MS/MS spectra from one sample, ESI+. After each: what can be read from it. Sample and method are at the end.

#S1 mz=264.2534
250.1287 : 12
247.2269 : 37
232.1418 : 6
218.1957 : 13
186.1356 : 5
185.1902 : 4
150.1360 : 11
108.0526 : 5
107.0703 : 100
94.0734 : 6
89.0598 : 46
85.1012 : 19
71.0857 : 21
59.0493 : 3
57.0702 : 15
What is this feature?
Tentatively 2-(2-decoxyethoxy)ethanol, CCCCCCCCCCOCCOCCO or a related isomer (C14H30O3, [M+NH4]+). Estimated probability 0.50. Retention time: 1272 s.
Possible structures for C14H30O3 [M+NH4]+ (probability): 2-(2-decoxyethoxy)ethanol, CCCCCCCCCCOCCOCCO: 0.16; none of these: 0.84
Assigned peaks: 247.2269: C14H31O3+ (NH3 lost); 185.1902: C12H25O+ (C2H9NO2 lost); 107.0703: C4H11O3+; 85.1012: C6H13+; 71.0857: C5H11+; 57.0702: C4H9+

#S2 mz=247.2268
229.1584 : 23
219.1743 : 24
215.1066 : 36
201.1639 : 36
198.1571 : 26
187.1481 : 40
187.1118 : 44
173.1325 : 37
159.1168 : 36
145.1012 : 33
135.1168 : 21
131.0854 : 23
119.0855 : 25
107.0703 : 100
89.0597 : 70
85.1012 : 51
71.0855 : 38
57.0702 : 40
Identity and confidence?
Ion C14H31O3+, likely [M+H]+ of C14H30O3; structure open. Retention time: 1266 s.

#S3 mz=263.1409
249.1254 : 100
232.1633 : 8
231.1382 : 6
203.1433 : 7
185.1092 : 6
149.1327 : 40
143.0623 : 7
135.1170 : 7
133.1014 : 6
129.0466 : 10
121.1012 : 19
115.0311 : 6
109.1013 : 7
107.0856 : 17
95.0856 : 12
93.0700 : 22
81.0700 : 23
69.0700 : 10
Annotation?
Fragments with one fitting formula: 149.1327 C11H17+, 135.1170 C10H15+, 133.1014 C10H13+, 121.1012 C9H13+, 109.1013 C8H13+, 107.0856 C8H11+, 95.0856 C7H11+, 93.0700 C7H9+, 81.0700 C6H9+, 69.0700 C5H9+. Formula candidates: C14H24KO2+ 0.10; C12H24O4P+ 0.09. Retention time: 1257 s.

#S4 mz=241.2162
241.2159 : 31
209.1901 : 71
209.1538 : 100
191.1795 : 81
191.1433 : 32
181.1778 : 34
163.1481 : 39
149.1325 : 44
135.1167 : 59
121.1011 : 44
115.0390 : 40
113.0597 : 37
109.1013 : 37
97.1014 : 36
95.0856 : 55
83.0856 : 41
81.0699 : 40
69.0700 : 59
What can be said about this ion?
Ion C15H29O2+, likely [M+H]+ of C15H28O2; structure open. Estimated probability 0.86. Retention time: 1278 s.
Assigned peaks: 241.2159: precursor; 209.1901: C14H25O+ (CH4O lost); 191.1795: C14H23+ (CH6O2 lost); 163.1481: C12H19+ (C3H10O2 lost); 121.1011: C9H13+; 113.0597: C6H9O2+; 109.1013: C8H13+; 97.1014: C7H13+; 95.0856: C7H11+; 83.0856: C6H11+; 81.0699: C6H9+; 69.0700: C5H9+

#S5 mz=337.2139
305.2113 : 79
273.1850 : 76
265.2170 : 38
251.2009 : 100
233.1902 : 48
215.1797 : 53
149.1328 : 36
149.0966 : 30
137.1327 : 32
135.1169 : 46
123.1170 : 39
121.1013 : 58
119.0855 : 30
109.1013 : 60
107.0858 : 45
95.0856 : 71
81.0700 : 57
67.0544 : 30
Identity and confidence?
Fragments with one fitting formula: 149.1328 C11H17+, 149.0966 C10H13O+, 137.1327 C10H17+, 135.1169 C10H15+, 123.1170 C9H15+, 121.1013 C9H13+, 119.0855 C9H11+, 109.1013 C8H13+, 107.0858 C8H11+, 95.0856 C7H11+, 81.0700 C6H9+, 67.0544 C5H7+. Retention time: 1264 s.

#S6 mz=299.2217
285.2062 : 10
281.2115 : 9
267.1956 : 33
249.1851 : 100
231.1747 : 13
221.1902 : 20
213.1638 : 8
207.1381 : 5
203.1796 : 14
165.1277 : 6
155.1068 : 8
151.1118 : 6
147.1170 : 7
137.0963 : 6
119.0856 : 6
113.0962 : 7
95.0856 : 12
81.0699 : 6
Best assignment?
A weak lead: FA 16:2;O2 methyl ester, C17H30O4, [M+H]+. Estimated probability 0.54. Retention time: 1277 s.
Assigned peaks: 285.2062: C16H29O4+ (CH2 lost); 281.2115: C17H29O3+ (H2O lost); 267.1956: C16H27O3+ (CH4O lost); 249.1851: C16H25O2+ (CH6O2 lost); 231.1747: C16H23O+ (CH8O3 lost); 221.1902: C15H25O+ (C2H6O3 lost); 213.1638: C16H21+ (CH10O4 lost); 203.1796: C15H23+ (C2H8O4 lost); 165.1277: C11H17O+; 155.1068: C9H15O2+; 151.1118: C10H15O+; 147.1170: C11H15+; 137.0963: C9H13O+; 119.0856: C9H11+; 113.0962: C7H13O+; 95.0856: C7H11+; 81.0699: C6H9+

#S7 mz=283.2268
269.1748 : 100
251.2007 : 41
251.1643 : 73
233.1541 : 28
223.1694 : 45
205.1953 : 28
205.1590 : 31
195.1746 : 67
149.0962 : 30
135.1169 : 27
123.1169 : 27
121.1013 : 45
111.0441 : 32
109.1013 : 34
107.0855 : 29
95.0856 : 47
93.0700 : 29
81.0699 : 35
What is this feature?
The ion is C17H31O3+. Estimated probability 0.99. Retention time: 1271 s.
Assigned peaks: 251.2007: C16H27O2+ (CH4O lost); 223.1694: C14H23O2+ (C3H8O lost); 205.1953: C15H25+ (C2H6O3 lost); 205.1590: C14H21O+ (C3H10O2 lost); 195.1746: C13H23O+ (C4H8O2 lost); 149.0962: C10H13O+; 135.1169: C10H15+; 123.1169: C9H15+; 121.1013: C9H13+; 111.0441: C6H7O2+; 109.1013: C8H13+; 107.0855: C8H11+; 95.0856: C7H11+; 93.0700: C7H9+; 81.0699: C6H9+

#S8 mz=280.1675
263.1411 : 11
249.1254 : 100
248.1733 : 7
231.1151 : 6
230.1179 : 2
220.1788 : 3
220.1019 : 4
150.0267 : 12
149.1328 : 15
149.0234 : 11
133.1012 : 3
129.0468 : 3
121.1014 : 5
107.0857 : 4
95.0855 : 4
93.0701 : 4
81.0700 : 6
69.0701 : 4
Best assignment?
Precursor loses NH3 to 263.1411, CH5N to 249.1254. Fragments with one fitting formula: 149.1328 C11H17+, 81.0700 C6H9+. Retention time: 1258 s.

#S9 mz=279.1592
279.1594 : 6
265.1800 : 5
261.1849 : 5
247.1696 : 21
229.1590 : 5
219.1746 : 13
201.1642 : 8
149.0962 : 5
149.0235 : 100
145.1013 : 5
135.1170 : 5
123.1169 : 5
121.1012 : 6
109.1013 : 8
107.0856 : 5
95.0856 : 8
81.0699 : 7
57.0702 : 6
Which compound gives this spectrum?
Tentatively Butyl isobutyl phthalate, CCCCOC(=O)c1ccccc1C(=O)OCC(C)C or a related isomer (C16H22O4, [M+H]+). Likely class: Benzene and substituted derivatives. Estimated probability 0.52. Retention time: 1262 s.
Possible structures for C16H22O4 [M+H]+ (probability): Dibutyl phthalate, CCCCOC(=O)c1ccccc1C(=O)OCCCC: 0.30; Diisobutyl phthalate, CC(C)COC(=O)c1ccccc1C(=O)OCC(C)C: 0.08; Dibutyl terephthalate, CCCCOC(=O)c1ccc(C(=O)OCCCC)cc1: 0.05; Butyl isobutyl phthalate, CCCCOC(=O)c1ccccc1C(=O)OCC(C)C: 0.03; di-sec-butyl phthalate, CCC(C)OC(=O)c1ccccc1C(=O)OC(C)CC: 0.03; none of these: 0.51
Assigned peaks: 279.1594: precursor; 201.1642: C15H21+ (CH2O4 lost); 149.0962: C10H13O+; 149.0235: C8H5O3+; 145.1013: C11H13+; 135.1170: C10H15+; 123.1169: C9H15+; 121.1012: C9H13+; 109.1013: C8H13+; 107.0856: C8H11+; 95.0856: C7H11+; 81.0699: C6H9+; 57.0702: C4H9+

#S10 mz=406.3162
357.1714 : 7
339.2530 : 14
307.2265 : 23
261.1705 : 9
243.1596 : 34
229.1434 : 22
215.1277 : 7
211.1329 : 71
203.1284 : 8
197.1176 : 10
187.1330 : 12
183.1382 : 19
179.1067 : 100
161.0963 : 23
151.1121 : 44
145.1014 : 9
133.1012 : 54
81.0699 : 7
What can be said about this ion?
Ion formula probably C21H44NO6+. Estimated probability 0.56. Retention time: 1267 s.
Assigned peaks: 339.2530: C20H35O4+ (CH9NO2 lost); 307.2265: C19H31O3+ (C2H13NO3 lost); 261.1705: C13H25O5+; 215.1277: C11H19O4+; 211.1329: C12H19O3+; 203.1284: C10H19O4+; 197.1176: C11H17O3+; 187.1330: C10H19O3+; 183.1382: C11H19O2+; 179.1067: C11H15O2+; 161.0963: C11H13O+; 151.1121: C10H15O+; 145.1014: C11H13+; 133.1012: C10H13+; 81.0699: C6H9+

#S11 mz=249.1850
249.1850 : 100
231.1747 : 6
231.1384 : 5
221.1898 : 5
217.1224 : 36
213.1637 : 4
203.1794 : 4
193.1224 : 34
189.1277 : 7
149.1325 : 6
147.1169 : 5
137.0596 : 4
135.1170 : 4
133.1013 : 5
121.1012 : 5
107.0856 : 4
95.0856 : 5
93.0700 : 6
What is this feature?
The ion is C16H25O2+. Estimated probability 1.00. Retention time: 1272 s.
Assigned peaks: 249.1850: precursor; 231.1747: C16H23O+ (H2O lost); 221.1898: C15H25O+ (CO lost); 213.1637: C16H21+ (2 H2O lost); 203.1794: C15H23+ (CH2O2 lost); 193.1224: C12H17O2+ (C4H8 lost); 189.1277: C13H17O+ (C3H8O lost); 149.1325: C11H17+; 147.1169: C11H15+; 137.0596: C8H9O2+; 135.1170: C10H15+; 133.1013: C10H13+; 121.1012: C9H13+; 107.0856: C8H11+; 95.0856: C7H11+; 93.0700: C7H9+

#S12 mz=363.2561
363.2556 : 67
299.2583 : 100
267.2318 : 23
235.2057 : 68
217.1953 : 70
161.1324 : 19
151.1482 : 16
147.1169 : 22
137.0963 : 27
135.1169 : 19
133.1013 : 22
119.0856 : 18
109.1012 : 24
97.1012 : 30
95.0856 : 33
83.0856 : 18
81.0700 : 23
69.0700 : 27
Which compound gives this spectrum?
Fragments with one fitting formula: 161.1324 C12H17+, 151.1482 C11H19+, 147.1169 C11H15+, 137.0963 C9H13O+, 135.1169 C10H15+, 133.1013 C10H13+, 119.0856 C9H11+, 109.1012 C8H13+, 97.1012 C7H13+, 95.0856 C7H11+, 83.0856 C6H11+, 81.0700 C6H9+, 69.0700 C5H9+. Formula candidates: C19H39O4S+ 0.35. Retention time: 1249 s.

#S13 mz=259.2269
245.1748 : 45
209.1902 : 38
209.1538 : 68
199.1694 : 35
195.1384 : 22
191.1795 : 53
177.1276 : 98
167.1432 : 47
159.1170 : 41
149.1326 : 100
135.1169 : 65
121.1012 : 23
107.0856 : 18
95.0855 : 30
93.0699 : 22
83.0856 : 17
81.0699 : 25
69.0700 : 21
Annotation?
Ion C15H31O3+, likely [M+H]+ of C15H30O3; structure open. Retention time: 1273 s.

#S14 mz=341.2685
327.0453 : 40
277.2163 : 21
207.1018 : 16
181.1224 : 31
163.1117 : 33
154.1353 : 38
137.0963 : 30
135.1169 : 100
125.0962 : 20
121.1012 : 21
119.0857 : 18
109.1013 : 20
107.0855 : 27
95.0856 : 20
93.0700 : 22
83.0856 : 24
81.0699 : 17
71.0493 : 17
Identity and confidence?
Ion C20H37O4+, likely [M+H]+ of C20H36O4; structure open. Estimated probability 0.86. Retention time: 1254 s.
Assigned peaks: 277.2163: C18H29O2+ (C2H8O2 lost); 181.1224: C11H17O2+; 163.1117: C11H15O+; 137.0963: C9H13O+; 135.1169: C10H15+; 125.0962: C8H13O+; 121.1012: C9H13+; 119.0857: C9H11+; 109.1013: C8H13+; 107.0855: C8H11+; 95.0856: C7H11+; 93.0700: C7H9+; 83.0856: C6H11+; 81.0699: C6H9+; 71.0493: C4H7O+

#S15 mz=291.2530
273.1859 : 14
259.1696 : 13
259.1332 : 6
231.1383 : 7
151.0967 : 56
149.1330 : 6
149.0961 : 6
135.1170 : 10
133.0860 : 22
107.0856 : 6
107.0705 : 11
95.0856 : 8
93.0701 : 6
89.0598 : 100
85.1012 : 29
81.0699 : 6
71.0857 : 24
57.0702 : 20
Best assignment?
Ion C16H35O4+, likely [M+H]+ of C16H34O4; structure open. Likely class: Organooxygen compounds. This scan alone may not settle the call. Estimated probability 0.89. Retention time: 1270 s.
Possible structures for C16H34O4 [M+H]+ (probability): 2-[2-(2-decoxyethoxy)ethoxy]ethanol, CCCCCCCCCCOCCOCCOCCO: 0.30; 2-[2-[2-(8-methylnonoxy)ethoxy]ethoxy]ethanol, CC(C)CCCCCCCOCCOCCOCCO: 0.13; 2-[2-[2-(7-methylnonoxy)ethoxy]ethoxy]ethanol, CCC(C)CCCCCCOCCOCCOCCO: 0.05; 2-[2-[2-(3-methylnonoxy)ethoxy]ethoxy]ethanol, CCCCCCC(C)CCOCCOCCOCCO: 0.04; none of these: 0.48
Assigned peaks: 151.0967: C6H15O4+; 149.1330: C11H17+; 135.1170: C10H15+; 107.0856: C8H11+; 107.0705: C4H11O3+; 95.0856: C7H11+; 93.0701: C7H9+; 85.1012: C6H13+; 81.0699: C6H9+; 71.0857: C5H11+; 57.0702: C4H9+

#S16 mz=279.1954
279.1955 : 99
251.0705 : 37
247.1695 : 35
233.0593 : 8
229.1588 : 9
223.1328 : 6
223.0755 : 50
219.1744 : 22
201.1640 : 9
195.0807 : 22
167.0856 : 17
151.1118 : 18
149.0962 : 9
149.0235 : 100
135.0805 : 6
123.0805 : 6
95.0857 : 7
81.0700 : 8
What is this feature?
The ion is C17H27O3+. Retention time: 1255 s.

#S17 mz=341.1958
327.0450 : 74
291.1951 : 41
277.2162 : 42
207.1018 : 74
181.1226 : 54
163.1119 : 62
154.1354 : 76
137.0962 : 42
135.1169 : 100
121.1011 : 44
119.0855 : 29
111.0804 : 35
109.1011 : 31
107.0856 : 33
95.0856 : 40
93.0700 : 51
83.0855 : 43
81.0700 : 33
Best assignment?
Ion formula probably C18H29O6+. Estimated probability 0.84. Retention time: 1253 s.
Assigned peaks: 207.1018: C12H15O3+; 181.1226: C11H17O2+; 163.1119: C11H15O+; 137.0962: C9H13O+; 135.1169: C10H15+; 121.1011: C9H13+; 119.0855: C9H11+; 111.0804: C7H11O+; 109.1011: C8H13+; 107.0856: C8H11+; 95.0856: C7H11+; 93.0700: C7H9+; 83.0855: C6H11+; 81.0700: C6H9+

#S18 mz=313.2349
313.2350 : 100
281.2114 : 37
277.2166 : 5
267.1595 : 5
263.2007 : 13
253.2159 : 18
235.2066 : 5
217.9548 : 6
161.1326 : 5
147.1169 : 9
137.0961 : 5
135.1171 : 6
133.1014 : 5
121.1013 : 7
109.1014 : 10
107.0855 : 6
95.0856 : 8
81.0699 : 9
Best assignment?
Ion C16H34NaO4+, likely [M+Na]+ of C16H34O4; structure open. Likely class: Organooxygen compounds. This ion alone may not settle the call. Estimated probability 0.90. Retention time: 1273 s.
Assigned peaks: 313.2350: precursor; 253.2159: C16H29O2+ (H5NaO2 lost); 235.2066: C16H27O+ (H7NaO3 lost); 161.1326: C12H17+; 147.1169: C11H15+; 137.0961: C9H13O+; 135.1171: C10H15+; 133.1014: C10H13+; 121.1013: C9H13+; 109.1014: C8H13+; 107.0855: C8H11+; 95.0856: C7H11+; 81.0699: C6H9+

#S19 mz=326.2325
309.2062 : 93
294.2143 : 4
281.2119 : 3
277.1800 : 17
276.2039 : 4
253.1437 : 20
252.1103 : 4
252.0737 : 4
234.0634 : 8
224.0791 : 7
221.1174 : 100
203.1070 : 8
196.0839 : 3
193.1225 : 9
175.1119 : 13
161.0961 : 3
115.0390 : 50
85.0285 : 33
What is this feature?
Ion formula probably C18H32NO4+. Estimated probability 0.82. Retention time: 1267 s.
Assigned peaks: 309.2062: C18H29O4+ (NH3 lost); 277.1800: C17H25O3+ (CH7NO lost); 253.1437: C14H21O4+ (C4H11N lost); 193.1225: C12H17O2+; 175.1119: C12H15O+; 115.0390: C5H7O3+; 85.0285: C4H5O2+

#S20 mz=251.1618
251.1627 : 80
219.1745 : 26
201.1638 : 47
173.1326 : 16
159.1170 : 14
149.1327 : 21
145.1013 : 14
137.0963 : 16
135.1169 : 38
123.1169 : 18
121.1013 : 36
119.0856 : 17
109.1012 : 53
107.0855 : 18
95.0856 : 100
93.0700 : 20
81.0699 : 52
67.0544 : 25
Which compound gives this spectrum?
Ion C13H24NaO3+, likely [M+Na]+ of C13H24O3; structure open. Estimated probability 0.72. Retention time: 1259 s.
Assigned peaks: 251.1627: precursor; 173.1326: C13H17+ (H7NaO3 lost); 159.1170: C12H15+ (CH9NaO3 lost); 149.1327: C11H17+; 145.1013: C11H13+; 137.0963: C9H13O+; 135.1169: C10H15+; 123.1169: C9H15+; 121.1013: C9H13+; 119.0856: C9H11+; 109.1012: C8H13+; 107.0855: C8H11+; 95.0856: C7H11+; 93.0700: C7H9+; 81.0699: C6H9+; 67.0544: C5H7+

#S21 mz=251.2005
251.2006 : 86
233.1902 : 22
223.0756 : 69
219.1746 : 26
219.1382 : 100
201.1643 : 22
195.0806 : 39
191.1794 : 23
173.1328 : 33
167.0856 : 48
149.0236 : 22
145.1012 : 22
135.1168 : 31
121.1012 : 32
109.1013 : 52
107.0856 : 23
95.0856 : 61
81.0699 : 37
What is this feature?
The ion is C16H27O2+. Estimated probability 1.00. Retention time: 1254 s.
Assigned peaks: 251.2006: precursor; 233.1902: C16H25O+ (H2O lost); 219.1746: C15H23O+ (CH4O lost); 201.1643: C15H21+ (CH6O2 lost); 191.1794: C14H23+ (C2H4O2 lost); 173.1328: C13H17+ (C3H10O2 lost); 135.1168: C10H15+; 121.1012: C9H13+; 109.1013: C8H13+; 107.0856: C8H11+; 95.0856: C7H11+; 81.0699: C6H9+

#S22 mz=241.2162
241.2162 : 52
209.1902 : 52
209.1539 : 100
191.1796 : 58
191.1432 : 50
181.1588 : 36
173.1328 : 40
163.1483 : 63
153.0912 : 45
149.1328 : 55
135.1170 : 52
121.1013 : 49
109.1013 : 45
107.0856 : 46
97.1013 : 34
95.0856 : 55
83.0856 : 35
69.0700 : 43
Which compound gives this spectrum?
The ion is C15H29O2+. Estimated probability 1.00. Retention time: 1256 s.
Assigned peaks: 241.2162: precursor; 209.1902: C14H25O+ (CH4O lost); 191.1796: C14H23+ (CH6O2 lost); 181.1588: C12H21O+ (C3H8O lost); 163.1483: C12H19+ (C3H10O2 lost); 121.1013: C9H13+; 109.1013: C8H13+; 107.0856: C8H11+; 97.1013: C7H13+; 95.0856: C7H11+; 83.0856: C6H11+; 69.0700: C5H9+

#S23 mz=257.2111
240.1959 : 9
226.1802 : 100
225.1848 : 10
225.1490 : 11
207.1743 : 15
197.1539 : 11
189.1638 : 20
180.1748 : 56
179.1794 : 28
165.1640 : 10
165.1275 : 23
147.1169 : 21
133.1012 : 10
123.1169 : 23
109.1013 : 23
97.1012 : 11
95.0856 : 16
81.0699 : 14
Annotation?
Ion C15H29O3+, likely [M+H]+ of C15H28O3; structure open. Retention time: 1274 s.

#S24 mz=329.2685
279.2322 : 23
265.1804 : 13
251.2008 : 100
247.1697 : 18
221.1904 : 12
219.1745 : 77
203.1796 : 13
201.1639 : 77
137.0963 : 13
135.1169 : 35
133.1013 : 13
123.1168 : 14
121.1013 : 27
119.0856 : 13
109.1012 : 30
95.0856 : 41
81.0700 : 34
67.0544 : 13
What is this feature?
Ion C19H37O4+, likely [M+H]+ of C19H36O4; structure open. Estimated probability 0.84. Retention time: 1265 s.
Assigned peaks: 279.2322: C18H31O2+ (CH6O2 lost); 251.2008: C16H27O2+ (C3H10O2 lost); 137.0963: C9H13O+; 135.1169: C10H15+; 133.1013: C10H13+; 123.1168: C9H15+; 121.1013: C9H13+; 119.0856: C9H11+; 109.1012: C8H13+; 95.0856: C7H11+; 81.0700: C6H9+; 67.0544: C5H7+

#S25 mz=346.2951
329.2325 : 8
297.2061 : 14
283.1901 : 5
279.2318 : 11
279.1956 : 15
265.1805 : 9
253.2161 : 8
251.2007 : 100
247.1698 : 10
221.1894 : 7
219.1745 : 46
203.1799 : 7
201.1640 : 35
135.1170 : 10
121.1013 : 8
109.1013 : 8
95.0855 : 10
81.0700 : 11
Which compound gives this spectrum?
Ion C19H40NO4+, likely [M+NH4]+ of C19H36O4; structure open. Estimated probability 0.82. Retention time: 1265 s.
Assigned peaks: 279.2318: C18H31O2+ (CH9NO2 lost); 253.2161: C16H29O2+ (C3H11NO2 lost); 251.2007: C16H27O2+ (C3H13NO2 lost); 135.1170: C10H15+; 121.1013: C9H13+; 109.1013: C8H13+; 95.0855: C7H11+; 81.0700: C6H9+

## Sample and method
Source given for the study: environmental samples
Preparation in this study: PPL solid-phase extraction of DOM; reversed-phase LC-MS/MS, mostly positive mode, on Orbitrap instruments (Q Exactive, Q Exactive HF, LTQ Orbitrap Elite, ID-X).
Extract: PPL solid-phase extraction
Method: laboratory 24
Material: algae extract 45% in marine DOM
Study: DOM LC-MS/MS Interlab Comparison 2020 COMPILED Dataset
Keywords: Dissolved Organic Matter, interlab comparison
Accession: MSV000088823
